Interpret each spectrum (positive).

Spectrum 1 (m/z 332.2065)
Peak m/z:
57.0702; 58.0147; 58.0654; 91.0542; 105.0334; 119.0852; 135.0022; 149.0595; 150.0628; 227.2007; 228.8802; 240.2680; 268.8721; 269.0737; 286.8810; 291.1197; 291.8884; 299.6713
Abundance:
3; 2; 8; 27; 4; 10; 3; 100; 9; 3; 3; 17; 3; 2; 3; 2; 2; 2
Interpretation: Tentative composition C16H30NO6+. This spectrum alone may not be enough to confirm it. (p = 0.79). tR 417 s.

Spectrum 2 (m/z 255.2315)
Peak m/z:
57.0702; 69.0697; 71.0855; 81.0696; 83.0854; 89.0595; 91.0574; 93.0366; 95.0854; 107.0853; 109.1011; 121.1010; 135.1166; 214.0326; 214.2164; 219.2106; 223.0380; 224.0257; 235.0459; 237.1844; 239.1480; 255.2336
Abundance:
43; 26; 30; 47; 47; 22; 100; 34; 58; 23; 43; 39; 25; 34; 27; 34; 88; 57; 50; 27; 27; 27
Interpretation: Main product ions: 121.1010 C9H13+, 109.1011 C8H13+, 95.0854 C7H11+, 83.0854 C6H11+, 81.0696 C6H9+, 57.0702 C4H9+. Likely formula C16H30O2 ([M+H]+, ion C16H31O2+). (p = 0.75). tR 418 s.

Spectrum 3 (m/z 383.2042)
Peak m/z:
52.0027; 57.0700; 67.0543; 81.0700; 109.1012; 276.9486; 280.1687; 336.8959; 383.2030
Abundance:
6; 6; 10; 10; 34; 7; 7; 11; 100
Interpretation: Tentatively Tributyl citrate, CCCCOC(=O)CC(O)(CC(=O)OCCCC)C(=O)OCCCC (C18H32O7, [M+Na]+). Class: Carboxylic acids and derivatives. Another ion of the same compound would help confirm this. (p = 0.57). tR 419 s.

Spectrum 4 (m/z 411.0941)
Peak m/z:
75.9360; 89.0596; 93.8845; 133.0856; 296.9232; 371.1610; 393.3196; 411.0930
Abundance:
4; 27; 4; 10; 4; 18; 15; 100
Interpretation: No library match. Formula: undetermined. Small ions: 133.0856 C6H13O3+, 89.0596 C4H9O2+. tR 419 s.

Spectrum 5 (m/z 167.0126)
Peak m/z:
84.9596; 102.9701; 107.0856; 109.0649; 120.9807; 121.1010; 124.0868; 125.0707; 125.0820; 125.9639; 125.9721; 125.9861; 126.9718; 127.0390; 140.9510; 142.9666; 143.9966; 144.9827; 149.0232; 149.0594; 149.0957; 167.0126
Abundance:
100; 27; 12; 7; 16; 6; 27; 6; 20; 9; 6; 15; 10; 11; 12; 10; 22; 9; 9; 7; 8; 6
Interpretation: Probably not a sample metabolite as such: calcium adduct ion, CaC5H7N2O2+. A better scan would help confirm this. (p = 0.87). tR 419 s.

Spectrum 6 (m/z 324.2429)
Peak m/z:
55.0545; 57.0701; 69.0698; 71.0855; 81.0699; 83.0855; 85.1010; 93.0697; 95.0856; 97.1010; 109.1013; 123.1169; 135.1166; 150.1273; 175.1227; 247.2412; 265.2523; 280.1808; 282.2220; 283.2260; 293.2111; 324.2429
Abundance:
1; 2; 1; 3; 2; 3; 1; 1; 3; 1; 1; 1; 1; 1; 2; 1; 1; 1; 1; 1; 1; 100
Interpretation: Fragment formulas: 175.1227 C11H15N2+, 95.0856 C7H11+, 83.0855 C6H11+, 71.0855 C5H11+. Tentative composition C21H30N3+. (p = 0.51). tR 421 s.

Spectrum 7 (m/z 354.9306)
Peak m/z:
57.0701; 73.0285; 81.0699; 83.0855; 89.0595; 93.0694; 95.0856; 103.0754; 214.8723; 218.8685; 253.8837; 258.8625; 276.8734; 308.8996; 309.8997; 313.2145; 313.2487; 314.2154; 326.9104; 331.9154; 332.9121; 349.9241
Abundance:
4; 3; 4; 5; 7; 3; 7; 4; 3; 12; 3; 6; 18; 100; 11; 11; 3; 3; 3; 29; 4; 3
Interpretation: Likely inorganic or metal-containing ion. (p = 0.80). tR 421 s.

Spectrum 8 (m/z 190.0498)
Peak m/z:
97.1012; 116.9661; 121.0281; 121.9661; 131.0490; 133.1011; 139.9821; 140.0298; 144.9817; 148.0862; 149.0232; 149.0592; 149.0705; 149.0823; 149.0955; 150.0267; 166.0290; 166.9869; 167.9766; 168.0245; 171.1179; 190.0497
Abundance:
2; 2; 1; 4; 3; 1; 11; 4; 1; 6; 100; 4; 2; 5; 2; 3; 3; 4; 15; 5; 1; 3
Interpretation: Tentative composition C10H8NO3+. Another ion of the same compound would help confirm this. (p = 0.90). tR 422 s.

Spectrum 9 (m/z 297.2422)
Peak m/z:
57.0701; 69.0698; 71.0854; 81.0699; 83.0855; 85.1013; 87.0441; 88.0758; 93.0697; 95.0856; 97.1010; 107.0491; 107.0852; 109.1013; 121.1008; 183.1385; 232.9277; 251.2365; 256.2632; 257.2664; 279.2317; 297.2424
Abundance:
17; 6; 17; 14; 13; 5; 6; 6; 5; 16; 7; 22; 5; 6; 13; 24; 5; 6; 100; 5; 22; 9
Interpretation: Fragment formulas: 279.2317 C18H31O2+, 183.1385 C11H19O2+, 107.0491 C7H7O+, 95.0856 C7H11+, 71.0854 C5H11+, 57.0701 C4H9+. Ion formula C18H33O3+; adduct and structure open. (p = 1.00). tR 422 s.

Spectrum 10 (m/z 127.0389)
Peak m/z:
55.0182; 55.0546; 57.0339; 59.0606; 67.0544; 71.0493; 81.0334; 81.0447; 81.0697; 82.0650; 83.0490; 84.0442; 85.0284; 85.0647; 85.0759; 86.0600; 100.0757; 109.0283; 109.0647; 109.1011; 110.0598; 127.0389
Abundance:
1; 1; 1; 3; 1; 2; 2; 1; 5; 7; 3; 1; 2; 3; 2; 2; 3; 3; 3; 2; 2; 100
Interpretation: Fragments: 109.0283 C6H5O2+, 83.0490 C5H7O+, 71.0493 C4H7O+. Ion formula C6H7O3+; adduct and structure open. tR 423 s.

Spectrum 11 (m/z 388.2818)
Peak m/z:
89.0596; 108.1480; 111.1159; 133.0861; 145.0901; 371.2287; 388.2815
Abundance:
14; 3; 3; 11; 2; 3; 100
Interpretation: Likely siloxane background ion. A better scan would help confirm this. (p = 0.93). tR 424 s.

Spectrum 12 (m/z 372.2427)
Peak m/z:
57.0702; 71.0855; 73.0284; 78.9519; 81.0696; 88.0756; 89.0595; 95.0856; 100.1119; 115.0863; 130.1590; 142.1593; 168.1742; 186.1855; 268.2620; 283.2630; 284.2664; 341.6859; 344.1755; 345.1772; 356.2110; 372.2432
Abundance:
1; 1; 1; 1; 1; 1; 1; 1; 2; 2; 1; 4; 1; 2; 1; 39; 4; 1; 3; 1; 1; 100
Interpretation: Fragment formulas: 142.1593 C9H20N+, 100.1119 C6H14N+. Tentative composition C25H30N3+. tR 424 s.

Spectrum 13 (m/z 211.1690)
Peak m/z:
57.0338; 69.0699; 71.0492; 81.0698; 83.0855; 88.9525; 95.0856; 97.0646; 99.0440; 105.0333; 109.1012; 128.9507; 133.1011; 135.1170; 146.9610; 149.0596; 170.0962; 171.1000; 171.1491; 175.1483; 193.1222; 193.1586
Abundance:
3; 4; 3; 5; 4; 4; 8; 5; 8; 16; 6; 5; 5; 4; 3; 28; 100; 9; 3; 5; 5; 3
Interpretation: Main product ions: 99.0440 C5H7O2+, 95.0856 C7H11+. Likely formula C13H22O2 ([M+H]+, ion C13H23O2+). Much of the strong signal is not assigned to this ion. tR 424 s.

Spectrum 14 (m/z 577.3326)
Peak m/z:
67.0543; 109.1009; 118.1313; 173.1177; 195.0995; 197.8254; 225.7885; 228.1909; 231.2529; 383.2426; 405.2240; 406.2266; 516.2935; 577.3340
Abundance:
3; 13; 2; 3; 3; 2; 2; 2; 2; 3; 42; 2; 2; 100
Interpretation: Fragments: 405.2240 C21H34NaO6+, 383.2426 C21H35O6+, 195.0995 C9H16NaO3+, 173.1177 C9H17O3+, 109.1009 C8H13+, 67.0543 C5H7+. Tentative composition C30H50NaO9+. tR 425 s.

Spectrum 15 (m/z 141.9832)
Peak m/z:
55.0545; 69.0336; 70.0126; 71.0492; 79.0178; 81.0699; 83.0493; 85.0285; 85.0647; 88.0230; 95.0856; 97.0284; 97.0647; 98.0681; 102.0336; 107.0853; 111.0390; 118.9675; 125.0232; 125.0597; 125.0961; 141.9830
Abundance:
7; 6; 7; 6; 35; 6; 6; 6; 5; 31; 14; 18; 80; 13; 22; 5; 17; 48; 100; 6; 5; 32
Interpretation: Probably not a sample metabolite as such: chromium adduct ion, CrC2H6N2O2+. A better scan would help confirm this. (p = 0.80). tR 426 s.

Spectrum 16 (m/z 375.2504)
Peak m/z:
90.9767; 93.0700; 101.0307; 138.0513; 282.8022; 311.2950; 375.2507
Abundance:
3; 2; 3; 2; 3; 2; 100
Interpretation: Ion formula C21H36NaO4+; adduct and structure open. Another ion of the same compound would help confirm this. tR 427 s.

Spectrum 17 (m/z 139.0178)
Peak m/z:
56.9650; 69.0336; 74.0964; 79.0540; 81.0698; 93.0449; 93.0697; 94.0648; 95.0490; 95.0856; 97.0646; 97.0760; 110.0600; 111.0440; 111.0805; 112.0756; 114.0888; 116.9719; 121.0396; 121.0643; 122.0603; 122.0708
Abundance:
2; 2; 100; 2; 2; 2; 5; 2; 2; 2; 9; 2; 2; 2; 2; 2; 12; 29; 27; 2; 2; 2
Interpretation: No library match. Formula: undetermined. tR 428 s.

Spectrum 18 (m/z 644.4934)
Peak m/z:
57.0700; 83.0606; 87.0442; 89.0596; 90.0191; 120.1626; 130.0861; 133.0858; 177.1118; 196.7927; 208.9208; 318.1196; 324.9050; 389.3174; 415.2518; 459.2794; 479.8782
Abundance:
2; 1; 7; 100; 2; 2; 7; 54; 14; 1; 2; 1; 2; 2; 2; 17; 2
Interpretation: Fragments: 459.2794 C20H43O11+, 133.0858 C6H13O3+, 89.0596 C4H9O2+. Likely formula C32H66O11 ([M+NH4]+, ion C32H70NO11+). Class: Organooxygen compounds. (p = 0.89). tR 428 s.
Structure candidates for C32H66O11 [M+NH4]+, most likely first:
- 37% CCCCCCCCCCCCOCCOCCOCCOCCOCCOCCOCCOCCOCCOCCO
- 6% CC(C)CC(C)CC(CC(C)C)OCCOCCOCCOCCOCCOCCOCCOCCOCCOCCO
- 4% CCCCCCCCCCC(C)OCCOCCOCCOCCOCCOCCOCCOCCOCCOCCO (in silico)
- 53% something else

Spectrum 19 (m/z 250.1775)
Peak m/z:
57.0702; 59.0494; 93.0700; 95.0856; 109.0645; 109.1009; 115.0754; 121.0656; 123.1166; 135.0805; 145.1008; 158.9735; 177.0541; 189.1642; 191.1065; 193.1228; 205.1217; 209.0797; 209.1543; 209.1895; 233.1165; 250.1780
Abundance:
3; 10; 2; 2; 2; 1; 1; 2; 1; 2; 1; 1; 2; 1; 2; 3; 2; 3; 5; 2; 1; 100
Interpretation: Tentatively 13-aminotridec-8-enoic acid, NCCCCC=CCCCCCCC(=O)O or a related isomer (C13H25NO2, [M+Na]+). Class: Fatty Acyls. Another ion of the same compound would help confirm this. (p = 0.62). tR 429 s.

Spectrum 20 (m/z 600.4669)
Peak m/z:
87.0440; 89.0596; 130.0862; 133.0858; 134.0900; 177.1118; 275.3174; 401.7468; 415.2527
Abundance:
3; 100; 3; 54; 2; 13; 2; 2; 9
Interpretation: Fragment formulas: 133.0858 C6H13O3+, 89.0596 C4H9O2+. [M+NH4]+ of C30H62O10; probably Polidocanol, CCCCCCCCCCCCOCCOCCOCCOCCOCCOCCOCCOCCOCCO or a near isomer. Class: Organooxygen compounds. (p = 0.86). tR 429 s.
Structure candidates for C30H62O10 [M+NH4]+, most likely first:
- 86% Polidocanol, CCCCCCCCCCCCOCCOCCOCCOCCOCCOCCOCCOCCOCCO
- 14% something else

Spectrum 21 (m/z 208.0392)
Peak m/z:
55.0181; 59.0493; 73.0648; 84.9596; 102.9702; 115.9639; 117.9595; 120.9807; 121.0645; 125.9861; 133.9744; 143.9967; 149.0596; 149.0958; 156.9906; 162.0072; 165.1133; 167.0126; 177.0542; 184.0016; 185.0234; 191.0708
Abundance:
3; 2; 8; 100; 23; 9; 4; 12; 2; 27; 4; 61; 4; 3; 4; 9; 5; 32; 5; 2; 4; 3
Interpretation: Probably not a sample metabolite as such: calcium adduct ion, CaC7H10N3O2+. (p = 0.80). tR 430 s.

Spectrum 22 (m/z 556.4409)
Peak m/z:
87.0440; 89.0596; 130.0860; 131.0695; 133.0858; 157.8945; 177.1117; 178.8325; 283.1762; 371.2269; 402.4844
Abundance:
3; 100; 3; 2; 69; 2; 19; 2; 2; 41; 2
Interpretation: Fragment formulas: 371.2269 C16H35O9+, 177.1117 C8H17O4+, 133.0858 C6H13O3+, 89.0596 C4H9O2+. [M+NH4]+ of C28H58O9; probably Octaethylene glycol monododecyl ether, CCCCCCCCCCCCOCCOCCOCCOCCOCCOCCOCCOCCO or a near isomer. Class: Organooxygen compounds. (p = 0.75). tR 430 s.
Structure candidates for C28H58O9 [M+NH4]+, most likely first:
- 75% Octaethylene glycol monododecyl ether, CCCCCCCCCCCCOCCOCCOCCOCCOCCOCCOCCOCCO
- 25% something else

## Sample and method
MS platform: Q Exactive
Method: C18 positive ESI Q Exactive Plus
Run type: blank
Project: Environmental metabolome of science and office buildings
Tags: built environment
Accession: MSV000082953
